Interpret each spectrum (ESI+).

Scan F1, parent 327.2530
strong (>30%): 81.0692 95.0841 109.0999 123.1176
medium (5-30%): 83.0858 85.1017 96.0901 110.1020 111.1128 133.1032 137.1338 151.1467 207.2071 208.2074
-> Ion formula C19H35O4+; adduct and structure open. A better scan would help confirm this. RT 5.9 min.

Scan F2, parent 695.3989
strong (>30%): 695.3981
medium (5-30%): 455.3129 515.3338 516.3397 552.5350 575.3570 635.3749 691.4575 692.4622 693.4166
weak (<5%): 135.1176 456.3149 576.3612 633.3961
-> Neutral losses: C2H4O2 to 635.3749, C6H12O6 to 515.3338. By mass alone: 135.1176 C10H15+. Formula: undetermined. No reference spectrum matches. RT 6.2 min.

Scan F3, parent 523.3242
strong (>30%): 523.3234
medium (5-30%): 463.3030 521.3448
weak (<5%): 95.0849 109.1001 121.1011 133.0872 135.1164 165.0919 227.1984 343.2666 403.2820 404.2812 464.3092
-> Neutral losses: C2H4O2 to 463.3030. Ion formula probably C29H47O8+. A better scan would help confirm this. RT 6.3 min.

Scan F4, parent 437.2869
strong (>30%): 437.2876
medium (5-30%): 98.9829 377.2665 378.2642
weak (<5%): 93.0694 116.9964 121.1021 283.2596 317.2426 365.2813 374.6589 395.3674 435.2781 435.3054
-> Neutral losses: C2H4O2 to 377.2665. Ion formula probably C23H42NaO6+. A better scan would help confirm this. RT 6.3 min.

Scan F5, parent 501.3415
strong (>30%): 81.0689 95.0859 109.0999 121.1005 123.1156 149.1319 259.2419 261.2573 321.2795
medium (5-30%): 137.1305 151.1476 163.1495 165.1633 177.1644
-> Neutral losses: C6H12O6 to 321.2795. Formula candidates: C27H49O8+ (score 0.54, explains 79%). Top candidate: [M+H]+ of C27H48O8. Assuming C27H49O8+: main product ions: 261.2573 C19H33+, 259.2419 C19H31+, 109.0999 C8H13+, 81.0689 C6H9+. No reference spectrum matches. RT 6.3 min.

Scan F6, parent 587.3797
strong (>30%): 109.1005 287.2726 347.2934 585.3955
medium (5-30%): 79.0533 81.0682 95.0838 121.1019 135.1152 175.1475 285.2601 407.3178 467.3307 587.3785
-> Neutral losses: C6H12O6 to 407.3178. By mass alone: 121.1019 C9H13+, 109.1005 C8H13+. Formula: undetermined. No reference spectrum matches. RT 6.3 min.

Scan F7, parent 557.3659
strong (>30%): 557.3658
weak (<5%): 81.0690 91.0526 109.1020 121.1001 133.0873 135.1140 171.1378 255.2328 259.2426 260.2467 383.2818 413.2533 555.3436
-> [M+Na]+ of C28H54O9; a weak lead is CCCCCCCCCCCCCCCC(=O)OCCOCCOCCOCCOCCOCC(=O)O or something close to it. A better scan would help confirm this. RT 6.4 min.
Ranked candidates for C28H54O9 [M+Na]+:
- CCCCCCCCCCCCCCCC(=O)OCCOCCOCCOCCOCCOCC(=O)O, p=68%
- something else, p=32%

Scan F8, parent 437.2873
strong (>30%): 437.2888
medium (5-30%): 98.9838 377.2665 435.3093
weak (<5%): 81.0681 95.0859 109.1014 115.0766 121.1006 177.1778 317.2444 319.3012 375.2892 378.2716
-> Neutral losses: C2H4O2 to 377.2665. Assigned ions: 319.3012 C22H39O+, 121.1006 C9H13+, 109.1014 C8H13+. Ion formula probably C23H42NaO6+. RT 6.4 min.

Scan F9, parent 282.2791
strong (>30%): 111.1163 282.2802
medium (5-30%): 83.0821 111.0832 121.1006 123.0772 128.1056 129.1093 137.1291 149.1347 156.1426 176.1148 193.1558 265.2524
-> Neutral losses: NH3 to 265.2524. Assigned ions: 121.1006 C9H13+, 111.1163 C8H15+. Likely the lipid FA 18:1 amide (C18H35NO, [M+H]+). RT 6.4 min.

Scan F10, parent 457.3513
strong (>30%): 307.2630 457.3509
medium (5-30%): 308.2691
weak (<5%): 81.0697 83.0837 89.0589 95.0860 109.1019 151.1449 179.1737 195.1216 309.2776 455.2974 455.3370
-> Ion formula probably C24H50NaO6+. This ion alone may not settle the call. RT 6.5 min.

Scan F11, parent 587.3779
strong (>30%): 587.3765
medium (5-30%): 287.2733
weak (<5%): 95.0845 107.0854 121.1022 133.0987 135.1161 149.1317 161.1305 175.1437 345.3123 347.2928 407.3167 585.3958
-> Neutral losses: C6H12O6 to 407.3167. By mass alone: 149.1317 C11H17+, 135.1161 C10H15+, 107.0854 C8H11+. Formula: undetermined. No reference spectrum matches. RT 6.5 min.

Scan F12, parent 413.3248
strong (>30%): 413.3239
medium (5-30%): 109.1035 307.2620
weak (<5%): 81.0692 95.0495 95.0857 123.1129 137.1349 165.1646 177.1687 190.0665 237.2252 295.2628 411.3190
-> Peaks explained: 307.2620 C20H35O2+, 295.2628 C19H35O2+, 165.1646 C12H21+, 95.0857 C7H11+, 95.0495 C6H7O+, 81.0692 C6H9+. Ion formula probably C24H45O5+. RT 6.5 min.
Ranked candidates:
- CCCCCC=CCC=CCCCCCCCC(=O)OCCOCCOCCO as [M+H]+, p=38%
- CCCCCCCCCCCCCCCCC1(OC)C=CC(CC(=O)OC)OO1 as [M+H]+, p=3%
- Sorbitan stearate, CCCCCCCCCCCCCCCCCC(=O)OCC(O)C1OCC(O)C1O as [M+H-H2O]+, p=3%
- something else, p=56%

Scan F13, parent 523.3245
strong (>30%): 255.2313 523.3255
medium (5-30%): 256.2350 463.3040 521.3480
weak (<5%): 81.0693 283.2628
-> Ion formula probably C29H47O8+. A better scan would help confirm this. RT 6.5 min.

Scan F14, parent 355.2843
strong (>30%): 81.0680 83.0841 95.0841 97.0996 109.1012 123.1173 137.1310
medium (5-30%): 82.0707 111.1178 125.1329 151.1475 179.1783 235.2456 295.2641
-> Neutral losses: C2H4O2 to 295.2641. Ion formula C21H39O4+; adduct and structure open. A better scan would help confirm this. RT 6.5 min.

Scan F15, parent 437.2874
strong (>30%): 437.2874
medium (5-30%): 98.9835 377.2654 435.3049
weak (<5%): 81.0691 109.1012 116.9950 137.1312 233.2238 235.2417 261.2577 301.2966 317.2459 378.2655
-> Neutral losses: C2H4O2 to 377.2654. Ion formula probably C23H42NaO6+. A better scan would help confirm this. RT 6.5 min.

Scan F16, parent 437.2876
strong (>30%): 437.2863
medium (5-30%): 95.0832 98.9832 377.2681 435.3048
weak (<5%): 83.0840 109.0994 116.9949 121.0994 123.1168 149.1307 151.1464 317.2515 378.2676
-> Neutral losses: C2H4O2 to 377.2681. Ion formula probably C23H42NaO6+. A better scan would help confirm this. RT 6.6 min.

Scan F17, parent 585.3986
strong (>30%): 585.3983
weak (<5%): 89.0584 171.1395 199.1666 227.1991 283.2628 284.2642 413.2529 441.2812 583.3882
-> Peaks explained: 413.2529 C20H38NaO7+, 283.2628 C18H35O2+. Ion C30H58NaO9+, likely [M+Na]+ of C30H58O9; structure open. RT 7.0 min.
Ranked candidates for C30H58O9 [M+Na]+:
- CCCCCCCCCC(=O)OCCOCCOCCOCCOCCOCCOC(=O)CCCCCCC, p=38%
- CCCCCCCCCC(=O)OCCOCCOCCOCCOCCOCCOC(=O)C(CC)CCCC, p=18%
- CCCCCCCCCC(=O)OCC(CO)(COCC(CO)(CO)CO)COC(=O)CCCCCCCCC, p=6%
- something else, p=38%

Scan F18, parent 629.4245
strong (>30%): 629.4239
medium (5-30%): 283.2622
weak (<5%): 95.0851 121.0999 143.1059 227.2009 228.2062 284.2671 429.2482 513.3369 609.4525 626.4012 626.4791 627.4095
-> Fragments: 513.3369 C26H50NaO8+, 283.2622 C18H35O2+, 143.1059 C8H15O2+. [M+Na]+ of C32H62O10; a weak lead is CCCCCCCCCCCC(=O)OCCOCCOCCOCCOCCOCCOCCOC(=O)CCCCC or something close to it. RT 7.0 min.
Ranked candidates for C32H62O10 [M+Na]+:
- CCCCCCCCCCCC(=O)OCCOCCOCCOCCOCCOCCOCCOC(=O)CCCCC, p=52%
- something else, p=48%

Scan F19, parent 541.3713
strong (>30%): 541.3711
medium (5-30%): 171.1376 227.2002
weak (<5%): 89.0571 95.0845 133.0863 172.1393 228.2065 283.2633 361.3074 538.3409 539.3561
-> Neutral losses: C6H12O6 to 361.3074. [M+Na]+ of C28H54O8; a weak lead is CCCCCCCCCCCCCCCCCC(=O)OCCOCCOCCOCCOCC(=O)O or something close to it. A better scan would help confirm this. RT 7.1 min.
Ranked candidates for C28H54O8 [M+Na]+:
- CCCCCCCCCCCCCCCCCC(=O)OCCOCCOCCOCCOCC(=O)O, p=68%
- something else, p=32%

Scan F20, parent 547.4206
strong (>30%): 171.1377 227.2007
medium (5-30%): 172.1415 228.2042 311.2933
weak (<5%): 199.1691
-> [M+H]+ of C30H58O8; a weak lead is CCCCCCCCCCCC(=O)OCCOCCOCCOCCOCCOC(=O)CCCCCCC or something close to it. Likely class: Glycerolipids. RT 7.6 min.
Ranked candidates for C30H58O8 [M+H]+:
- CCCCCCCCCCCC(=O)OCCOCCOCCOCCOCCOC(=O)CCCCCCC, p=70%
- CCCCCCCCCCCC(=O)OCCOCCOCCOCCOCCOC(=O)C(CC)CCCC, p=8%
- something else, p=22%

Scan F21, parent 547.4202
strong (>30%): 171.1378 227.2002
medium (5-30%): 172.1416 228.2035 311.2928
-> Peaks explained: 227.2002 C14H27O2+, 171.1378 C10H19O2+. [M+H]+ of C30H58O8; a weak lead is CCCCCCCCCCCC(=O)OCCOCCOCCOCCOCCOC(=O)CCCCCCC or something close to it. Likely class: Glycerolipids. RT 7.6 min.
Ranked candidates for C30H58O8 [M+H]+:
- CCCCCCCCCCCC(=O)OCCOCCOCCOCCOCCOC(=O)CCCCCCC, p=70%
- CCCCCCCCCCCC(=O)OCCOCCOCCOCCOCCOC(=O)C(CC)CCCC, p=8%
- something else, p=22%

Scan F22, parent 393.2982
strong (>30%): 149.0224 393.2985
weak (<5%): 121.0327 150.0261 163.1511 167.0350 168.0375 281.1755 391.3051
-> Ion formula C22H42NaO4+; adduct and structure open. This ion alone may not settle the call. RT 7.7 min.

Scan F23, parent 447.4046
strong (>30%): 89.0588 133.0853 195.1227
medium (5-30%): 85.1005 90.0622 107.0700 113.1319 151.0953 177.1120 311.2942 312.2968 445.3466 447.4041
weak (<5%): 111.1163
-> Peaks explained: 195.1227 C8H19O5+, 151.0953 C6H15O4+, 113.1319 C8H17+, 111.1163 C8H15+, 107.0700 C4H11O3+, 85.1005 C6H13+. [M+H]+ of C26H54O5; a weak lead is 2-[2-[2-(2-octadecoxyethoxy)ethoxy]ethoxy]ethanol, CCCCCCCCCCCCCCCCCCOCCOCCOCCOCCO or something close to it. Likely class: Organooxygen compounds. RT 8.0 min.
Ranked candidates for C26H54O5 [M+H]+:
- 2-[2-[2-(2-octadecoxyethoxy)ethoxy]ethoxy]ethanol, CCCCCCCCCCCCCCCCCCOCCOCCOCCOCCO, p=67%
- something else, p=33%

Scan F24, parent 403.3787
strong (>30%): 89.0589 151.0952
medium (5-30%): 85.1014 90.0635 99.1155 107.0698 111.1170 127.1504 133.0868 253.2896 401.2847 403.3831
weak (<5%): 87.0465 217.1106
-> Peaks explained: 151.0952 C6H15O4+, 107.0698 C4H11O3+. [M+H]+ of C24H50O4; a weak lead is 2-[2-(2-octadecoxyethoxy)ethoxy]ethanol, CCCCCCCCCCCCCCCCCCOCCOCCOCCO or something close to it. Likely class: Organooxygen compounds. RT 8.0 min.
Ranked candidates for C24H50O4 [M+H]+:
- 2-[2-(2-octadecoxyethoxy)ethoxy]ethanol, CCCCCCCCCCCCCCCCCCOCCOCCOCCO, p=55%
- CC(C)CCCCCCCCCCCCCCCOCCOCCOCCO (in silico), p=4%
- something else, p=41%

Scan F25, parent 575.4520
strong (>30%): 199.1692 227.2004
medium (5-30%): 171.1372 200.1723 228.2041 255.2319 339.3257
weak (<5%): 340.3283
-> Assigned ions: 339.3257 C22H43O2+, 227.2004 C14H27O2+, 199.1692 C12H23O2+. Likely CCCCCCCCCCCC(=O)OCCOCCOCCOCCOCCOC(=O)CCCCCCCCC or a close isomer (C32H62O8, [M+H]+). Likely class: Glycerolipids. RT 8.1 min.
Ranked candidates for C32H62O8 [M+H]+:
- CCCCCCCCCCCC(=O)OCCOCCOCCOCCOCCOC(=O)CCCCCCCCC, p=71%
- something else, p=29%

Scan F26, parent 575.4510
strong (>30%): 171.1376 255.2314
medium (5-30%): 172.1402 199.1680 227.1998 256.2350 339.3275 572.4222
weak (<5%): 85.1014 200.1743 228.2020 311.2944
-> Fragments: 339.3275 C22H43O2+, 255.2314 C16H31O2+, 227.1998 C14H27O2+, 199.1680 C12H23O2+, 171.1376 C10H19O2+. Ion formula probably C32H63O8+. RT 8.2 min.
Ranked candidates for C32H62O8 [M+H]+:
- CCCCCCCCCCCCCC(=O)OCCOCCOCCOCCOCCOC(=O)CCCCCCC (in silico), p=16%
- something else, p=84%

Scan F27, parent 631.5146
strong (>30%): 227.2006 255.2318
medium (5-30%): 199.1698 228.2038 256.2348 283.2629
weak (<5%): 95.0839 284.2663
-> Formula candidates: C36H71O8+ (score 0.67, explains 70%). Top candidate: [M+H]+ of C36H70O8. Assuming C36H71O8+: fragment formulas: 255.2318 C16H31O2+, 227.2006 C14H27O2+, 199.1698 C12H23O2+. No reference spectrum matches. RT 9.1 min.

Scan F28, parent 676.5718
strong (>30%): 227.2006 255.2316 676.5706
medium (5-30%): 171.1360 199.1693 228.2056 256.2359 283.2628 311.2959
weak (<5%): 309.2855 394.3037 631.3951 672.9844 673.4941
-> [M+NH4]+ of C38H74O8; a weak lead is CCCCCCCCCCCCCCCC(=O)OCCOCCOCCOCCOCCOC(=O)CCCCCCCCCCC or something close to it. A better scan would help confirm this. RT 9.1 min.
Ranked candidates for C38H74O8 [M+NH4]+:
- CCCCCCCCCCCCCCCC(=O)OCCOCCOCCOCCOCCOC(=O)CCCCCCCCCCC, p=58%
- something else, p=42%

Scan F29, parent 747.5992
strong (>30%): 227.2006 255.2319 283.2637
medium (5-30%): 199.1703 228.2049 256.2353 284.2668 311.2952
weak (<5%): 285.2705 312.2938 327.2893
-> Fragments: 311.2952 C20H39O2+, 283.2637 C18H35O2+, 255.2319 C16H31O2+, 227.2006 C14H27O2+. Likely CCCCCCCCCCCCCCCC(=O)OCCOCCOCCOCCOCCOCCOCCOC(=O)CCCCCCCCCCC or a close isomer (C42H82O10, [M+H]+). RT 9.4 min.

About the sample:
Organism or sample type: Homo sapiens
Acquired on: maXis
Sample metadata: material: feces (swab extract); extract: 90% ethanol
Study: AMG 500 09202016
Tags: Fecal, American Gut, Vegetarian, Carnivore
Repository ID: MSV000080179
